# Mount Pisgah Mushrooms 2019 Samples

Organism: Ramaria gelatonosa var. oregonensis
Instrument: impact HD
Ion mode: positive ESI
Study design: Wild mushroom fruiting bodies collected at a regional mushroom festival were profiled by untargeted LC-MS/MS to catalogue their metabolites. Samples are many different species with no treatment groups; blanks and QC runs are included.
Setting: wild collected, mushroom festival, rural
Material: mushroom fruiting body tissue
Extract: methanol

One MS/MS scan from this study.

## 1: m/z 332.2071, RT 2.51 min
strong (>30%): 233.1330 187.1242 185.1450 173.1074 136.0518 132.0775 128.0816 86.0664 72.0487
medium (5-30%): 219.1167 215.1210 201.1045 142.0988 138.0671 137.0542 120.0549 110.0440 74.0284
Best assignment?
Low-mass fragments fit 173.1074 C11H13N2+, 128.0816 C5H10N3O+, 120.0549 C6H6N3+.
